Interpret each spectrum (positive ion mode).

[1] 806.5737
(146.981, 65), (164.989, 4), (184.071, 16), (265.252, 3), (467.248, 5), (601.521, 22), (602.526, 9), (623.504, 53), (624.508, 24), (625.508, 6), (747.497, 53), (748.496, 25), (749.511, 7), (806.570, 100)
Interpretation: Tentative composition C44H82NNaO8P+. Class: Glycerophospholipids. It comes off at 9.3 min.
Peak formulas, by exact mass: 146.981 C2H5NaO4P+; 265.252 C18H33O+; 601.521 C39H69O4+; 749.511 C41H75NaO8P+ (loss of C3H7N); 806.570 precursor

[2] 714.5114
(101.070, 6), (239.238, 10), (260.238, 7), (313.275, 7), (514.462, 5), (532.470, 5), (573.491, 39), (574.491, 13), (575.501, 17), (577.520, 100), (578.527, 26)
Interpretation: Ion C39H73NO8P+, likely [M+H]+ of C39H72NO8P; structure open. It comes off at 9.5 min.
Peak formulas, by exact mass: 239.238 C16H31O+; 260.238 C18H30N+; 514.462 C34H60NO2+; 532.470 C34H62NO3+ (loss of C5H11O5P); 574.491 C33H69NO4P+ (loss of C6H4O4); 575.501 C37H67O4+ (loss of C2H6NO4P); 577.520 C37H69O4+ (loss of C2H4NO4P)

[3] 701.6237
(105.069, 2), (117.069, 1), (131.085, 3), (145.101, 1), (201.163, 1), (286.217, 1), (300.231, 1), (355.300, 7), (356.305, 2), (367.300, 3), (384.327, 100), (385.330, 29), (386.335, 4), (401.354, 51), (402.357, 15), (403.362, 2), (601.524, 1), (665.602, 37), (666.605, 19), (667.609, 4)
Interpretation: Tentative composition C44H81N2O4+. Class: Fatty Acyls. It comes off at 9.6 min.
Possible structures for C44H80N2O4 [M+H]+ (probability): CCCCCCC(O)CCCCCCCCCCC(=O)NCc1cccc(CNC(=O)CCCCCCCCCCC(O)CCCCCC)c1 28%; CCCCCCC(O)CCCCCCCCCCC(=O)NCc1ccc(CNC(=O)CCCCCCCCCCC(O)CCCCCC)cc1 17%; CCCCCCCC(O)CCCCCCCCCC(=O)NCc1cccc(CNC(=O)CCCCCCCCCC(O)CCCCCCC)c1 3%; not listed 52%
Peak formulas, by exact mass: 355.300 C25H39O+; 384.327 C26H42NO+; 401.354 C26H45N2O+

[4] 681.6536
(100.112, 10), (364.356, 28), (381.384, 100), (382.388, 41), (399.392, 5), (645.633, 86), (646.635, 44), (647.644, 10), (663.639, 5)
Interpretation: Tentatively CCCCCCC(O)CCCCCCCCCCC(=O)NCCCCCCNC(=O)CCCCCCCCCCC(O)CCCCCC or a related isomer (C42H84N2O4, [M+H]+). It comes off at 9.7 min.
Possible structures for C42H84N2O4 [M+H]+ (probability): CCCCCCC(O)CCCCCCCCCCC(=O)NCCCCCCNC(=O)CCCCCCCCCCC(O)CCCCCC 51%; CCCCCCCCC(O)CCCCCCCCC(=O)NCCCCCCNC(=O)CCCCCCCCC(O)CCCCCCCC 4%; not listed 45%
Peak formulas, by exact mass: 100.112 C6H14N+; 364.356 C24H46NO+; 381.384 C24H49N2O+; 399.392 C24H51N2O2+; 663.639 C42H83N2O3+ (loss of H2O)

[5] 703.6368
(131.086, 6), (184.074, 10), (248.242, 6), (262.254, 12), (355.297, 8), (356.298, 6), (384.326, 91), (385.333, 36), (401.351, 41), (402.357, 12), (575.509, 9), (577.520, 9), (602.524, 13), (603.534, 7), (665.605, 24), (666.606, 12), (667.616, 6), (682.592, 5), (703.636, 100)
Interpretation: Tentative composition C44H83N2O4+. A better scan would help confirm this. It comes off at 9.7 min.
Possible structures for C44H82N2O4 [M+H]+ (probability): CCCCCCCCC=CCCCCCCCC(=O)OCC(CN1CCN(C)CC1)OC(=O)CCCCCCCC=CCCCCCCCC 38%; not listed 62%
Peak formulas, by exact mass: 131.086 C10H11+; 184.074 C12H10NO+; 262.254 C18H32N+; 355.297 C25H39O+; 384.326 C26H42NO+; 401.351 C26H45N2O+; 577.520 C37H69O4+ (loss of C7H14N2); 603.534 C39H71O4+ (loss of C5H12N2); 667.616 C44H79N2O2+ (loss of 2 H2O); 703.636 precursor

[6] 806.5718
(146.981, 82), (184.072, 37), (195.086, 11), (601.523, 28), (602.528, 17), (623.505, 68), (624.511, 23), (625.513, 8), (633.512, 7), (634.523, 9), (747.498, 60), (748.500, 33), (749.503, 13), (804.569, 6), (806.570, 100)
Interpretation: Tentative composition C44H82NNaO8P+. Class: Glycerophospholipids. It comes off at 9.9 min.
Peak formulas, by exact mass: 146.981 C2H5NaO4P+

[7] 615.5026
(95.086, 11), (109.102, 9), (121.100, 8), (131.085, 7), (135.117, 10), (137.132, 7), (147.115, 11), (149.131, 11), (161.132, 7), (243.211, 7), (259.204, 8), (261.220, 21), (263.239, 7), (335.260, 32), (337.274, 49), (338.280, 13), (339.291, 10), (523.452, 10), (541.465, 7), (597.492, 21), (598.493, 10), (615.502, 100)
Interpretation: Losses from the precursor: H2O to 597.492. Low-mass fragments fit 137.132 C10H17+, 135.117 C10H15+, 109.102 C8H13+, 95.086 C7H11+. It comes off at 9.9 min.

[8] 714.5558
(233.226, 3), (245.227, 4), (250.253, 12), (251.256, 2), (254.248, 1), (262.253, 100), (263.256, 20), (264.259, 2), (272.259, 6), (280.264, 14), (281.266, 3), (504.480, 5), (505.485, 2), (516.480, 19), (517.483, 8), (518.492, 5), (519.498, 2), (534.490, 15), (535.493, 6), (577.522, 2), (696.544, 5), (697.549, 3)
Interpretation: A weak lead: HexCer 34:2;O3, C40H75NO9, [M+H]+. It comes off at 9.9 min.
Peak formulas, by exact mass: 245.227 C18H29+; 250.253 C17H32N+; 262.253 C18H32N+; 272.259 C16H34NO2+; 280.264 C18H34NO+; 504.480 C33H62NO2+; 518.492 C34H64NO2+ (loss of C6H12O7); 534.490 C34H64NO3+ (loss of C6H12O6)

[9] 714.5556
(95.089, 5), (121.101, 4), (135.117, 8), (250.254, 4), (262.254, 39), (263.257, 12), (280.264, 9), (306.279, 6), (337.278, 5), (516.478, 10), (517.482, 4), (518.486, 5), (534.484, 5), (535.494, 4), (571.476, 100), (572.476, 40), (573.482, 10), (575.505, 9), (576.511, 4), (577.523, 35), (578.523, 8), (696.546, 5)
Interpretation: Ion C40H76NO9+, likely [M+H]+ of C40H75NO9; structure open. A better scan would help confirm this. It comes off at 10.0 min.
Peak formulas, by exact mass: 121.101 C9H13+; 135.117 C10H15+; 250.254 C17H32N+; 262.254 C18H32N+; 280.264 C18H34NO+; 306.279 C20H36NO+; 516.478 C34H62NO2+ (loss of C6H14O7); 518.486 C34H64NO2+ (loss of C6H12O7); 534.484 C34H64NO3+ (loss of C6H12O6); 575.505 C37H67O4+ (loss of C3H9NO5)

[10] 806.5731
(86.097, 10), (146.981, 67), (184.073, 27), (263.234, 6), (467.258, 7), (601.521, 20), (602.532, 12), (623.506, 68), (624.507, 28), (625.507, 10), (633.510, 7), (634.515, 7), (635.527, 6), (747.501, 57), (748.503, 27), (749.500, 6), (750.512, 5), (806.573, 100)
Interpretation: Losses from the precursor: C3H9N to 747.501. Low-mass fragments fit 86.097 C5H12N+. It comes off at 10.0 min.

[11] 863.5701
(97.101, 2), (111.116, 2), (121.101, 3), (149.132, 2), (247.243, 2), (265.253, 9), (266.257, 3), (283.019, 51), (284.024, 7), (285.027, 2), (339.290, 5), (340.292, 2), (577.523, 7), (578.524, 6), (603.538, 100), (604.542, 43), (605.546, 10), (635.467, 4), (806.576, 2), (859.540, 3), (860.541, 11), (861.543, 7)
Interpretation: Ion C45H84O13P+, likely [M+H]+ of C45H83O13P; structure open. It comes off at 10.1 min.
Peak formulas, by exact mass: 265.253 C18H33O+; 283.019 C8H12O9P+; 339.290 C21H39O3+; 577.523 C34H74O4P+; 603.538 C36H76O4P+

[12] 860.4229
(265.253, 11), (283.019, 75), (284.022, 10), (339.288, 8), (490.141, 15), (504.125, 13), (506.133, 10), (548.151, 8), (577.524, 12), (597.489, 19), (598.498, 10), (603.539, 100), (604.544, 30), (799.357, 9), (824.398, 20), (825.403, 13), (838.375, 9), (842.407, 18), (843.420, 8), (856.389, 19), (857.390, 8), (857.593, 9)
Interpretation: Losses from the precursor: H2O to 842.407, 2 H2O to 824.398. It comes off at 10.2 min.

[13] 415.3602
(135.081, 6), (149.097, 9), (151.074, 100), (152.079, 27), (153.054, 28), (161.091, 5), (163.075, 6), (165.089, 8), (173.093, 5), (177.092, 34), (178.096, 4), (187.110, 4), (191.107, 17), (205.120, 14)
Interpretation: Tentative composition C28H47O2+. It comes off at 10.2 min.
Possible structures for C28H46O2 [M+H]+ (probability): CC(C)=CCCC(C)CCCC(C)CCCC1(C)CCc2cc(O)c(C)c(C)c2O1 28%; CC(C)=CCCC(C)CCCC(C)CCCC1(C)CCc2c(C)c(O)cc(C)c2O1 13%; not listed 59%
Peak formulas, by exact mass: 135.081 C9H11O+; 149.097 C10H13O+; 151.074 C9H11O2+; 163.075 C10H11O2+; 165.089 C10H13O2+; 187.110 C13H15O+; 191.107 C12H15O2+; 205.120 C13H17O2+

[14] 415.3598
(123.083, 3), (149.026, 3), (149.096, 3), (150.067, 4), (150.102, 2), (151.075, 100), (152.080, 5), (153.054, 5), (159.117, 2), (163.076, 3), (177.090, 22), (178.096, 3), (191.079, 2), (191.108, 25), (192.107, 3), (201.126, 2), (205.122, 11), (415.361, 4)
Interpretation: Tentative composition C28H47O2+. Class: Prenol lipids. It comes off at 10.3 min.
Possible structures for C28H46O2 [M+H]+ (probability): CC(C)=CCCC(C)CCCC(C)CCCC1(C)CCc2cc(O)c(C)c(C)c2O1 28%; CC(C)=CCCC(C)CCCC(C)CCCC1(C)CCc2c(C)c(O)cc(C)c2O1 13%; not listed 59%
Peak formulas, by exact mass: 151.075 C9H11O2+; 177.090 C11H13O2+; 205.122 C13H17O2+

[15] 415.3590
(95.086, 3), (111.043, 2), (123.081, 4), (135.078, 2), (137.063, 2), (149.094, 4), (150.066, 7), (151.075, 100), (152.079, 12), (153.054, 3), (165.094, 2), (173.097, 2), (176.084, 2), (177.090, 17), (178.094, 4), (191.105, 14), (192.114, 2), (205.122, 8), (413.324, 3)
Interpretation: Tentative composition C28H47O2+. It comes off at 10.3 min.
Possible structures for C28H46O2 [M+H]+ (probability): CC(C)=CCCC(C)CCCC(C)CCCC1(C)CCc2cc(O)c(C)c(C)c2O1 28%; CC(C)=CCCC(C)CCCC(C)CCCC1(C)CCc2c(C)c(O)cc(C)c2O1 13%; not listed 59%
Peak formulas, by exact mass: 123.081 C8H11O+; 151.075 C9H11O2+; 177.090 C11H13O2+; 191.105 C12H15O2+; 205.122 C13H17O2+

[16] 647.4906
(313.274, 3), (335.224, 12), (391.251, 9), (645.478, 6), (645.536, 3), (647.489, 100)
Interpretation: Tentative composition C37H68NaO7+. A better scan would help confirm this. It comes off at 10.3 min.

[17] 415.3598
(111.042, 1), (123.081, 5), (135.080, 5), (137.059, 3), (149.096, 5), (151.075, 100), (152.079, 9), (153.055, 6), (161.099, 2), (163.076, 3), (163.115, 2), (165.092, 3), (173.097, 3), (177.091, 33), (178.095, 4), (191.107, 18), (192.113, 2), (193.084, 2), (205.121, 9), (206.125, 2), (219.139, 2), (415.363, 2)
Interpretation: Tentative composition C28H47O2+. Class: Prenol lipids. It comes off at 10.4 min.
Possible structures for C28H46O2 [M+H]+ (probability): CC(C)=CCCC(C)CCCC(C)CCCC1(C)CCc2cc(O)c(C)c(C)c2O1 28%; CC(C)=CCCC(C)CCCC(C)CCCC1(C)CCc2c(C)c(O)cc(C)c2O1 13%; not listed 59%
Peak formulas, by exact mass: 123.081 C8H11O+; 135.080 C9H11O+; 149.096 C10H13O+; 151.075 C9H11O2+; 177.091 C11H13O2+; 191.107 C12H15O2+; 205.121 C13H17O2+

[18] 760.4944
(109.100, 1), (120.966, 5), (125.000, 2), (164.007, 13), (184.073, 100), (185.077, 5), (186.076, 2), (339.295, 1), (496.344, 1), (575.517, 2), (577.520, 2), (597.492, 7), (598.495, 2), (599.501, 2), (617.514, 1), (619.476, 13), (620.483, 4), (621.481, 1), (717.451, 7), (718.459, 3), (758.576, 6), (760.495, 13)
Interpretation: Tentative composition C41H72NNaO8P+. This ion alone may not settle the call. It comes off at 10.4 min.
Peak formulas, by exact mass: 120.966 C2H2O4P+; 164.007 C2H8NNaO4P+

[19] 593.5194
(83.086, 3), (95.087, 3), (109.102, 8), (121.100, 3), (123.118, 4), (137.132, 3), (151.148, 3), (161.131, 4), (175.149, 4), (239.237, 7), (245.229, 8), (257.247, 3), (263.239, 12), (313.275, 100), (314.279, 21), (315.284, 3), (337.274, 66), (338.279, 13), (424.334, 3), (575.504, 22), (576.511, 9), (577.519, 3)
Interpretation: Tentative composition C37H69O5+. It comes off at 10.6 min.
Peak formulas, by exact mass: 109.102 C8H13+; 239.237 C16H31O+; 313.275 C19H37O3+; 337.274 C21H37O3+; 575.504 C37H67O4+ (loss of H2O)

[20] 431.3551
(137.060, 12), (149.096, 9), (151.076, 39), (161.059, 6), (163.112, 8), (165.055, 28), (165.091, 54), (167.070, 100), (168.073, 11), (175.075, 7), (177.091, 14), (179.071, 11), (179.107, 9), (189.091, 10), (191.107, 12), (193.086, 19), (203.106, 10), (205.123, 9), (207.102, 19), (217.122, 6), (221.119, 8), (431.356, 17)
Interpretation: Tentative composition C28H47O3+. A better scan would help confirm this. It comes off at 10.6 min.
Possible structures for C28H46O3 [M+H]+ (probability): CC1=C(C)C2=C(CCC(C)(CCCC(C)CCCC(C)CCCC(C)C)O2)C(=O)C1=O 6%; CC(=CCC1=C(O)C(C)=C(C)C(=O)C1=O)CCCC(C)CCCC(C)CCCC(C)C 3%; Cc1c(O)cc2c(c1C)OC(C)(CCCC(C)CCCC(C)CCCC(C)C)CC2=O 3%; not listed 88%
Peak formulas, by exact mass: 137.060 C8H9O2+; 149.096 C10H13O+; 151.076 C9H11O2+; 161.059 C10H9O2+; 163.112 C11H15O+; 165.055 C9H9O3+; 165.091 C10H13O2+; 167.070 C9H11O3+; 175.075 C11H11O2+; 177.091 C11H13O2+; 179.071 C10H11O3+; 179.107 C11H15O2+; 189.091 C12H13O2+; 191.107 C12H15O2+; 193.086 C11H13O3+; 203.106 C13H15O2+; 205.123 C13H17O2+; 207.102 C12H15O3+; 217.122 C14H17O2+

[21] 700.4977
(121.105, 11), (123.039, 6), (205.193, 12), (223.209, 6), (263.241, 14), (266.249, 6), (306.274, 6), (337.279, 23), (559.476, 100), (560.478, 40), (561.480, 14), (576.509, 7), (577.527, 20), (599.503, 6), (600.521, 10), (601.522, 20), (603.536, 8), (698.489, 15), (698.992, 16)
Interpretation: Tentatively CCC=CCC=CCC=CCCCCCCCC(=O)OC(COC(=O)CCCCCCCCCCCCCCC)COP(=O)(O)OCC or a related isomer (C39H71O8P, [M+H]+). The selected precursor is its M+1 isotope peak. It comes off at 10.7 min.

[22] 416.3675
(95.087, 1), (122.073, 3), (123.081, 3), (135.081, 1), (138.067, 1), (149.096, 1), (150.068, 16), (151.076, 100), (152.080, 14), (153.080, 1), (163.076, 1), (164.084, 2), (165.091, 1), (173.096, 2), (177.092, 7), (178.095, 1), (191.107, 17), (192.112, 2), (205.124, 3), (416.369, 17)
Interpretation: Candidate ion formulas, none certain: C24H50NO4+ (76% of fragment height). It comes off at 10.9 min.

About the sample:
Source given for the study: food metagenome
Mass spectrometer: maXis
This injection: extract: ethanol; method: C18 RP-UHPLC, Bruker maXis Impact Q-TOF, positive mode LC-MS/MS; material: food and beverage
Dataset: Global Foodomics dataset 3500
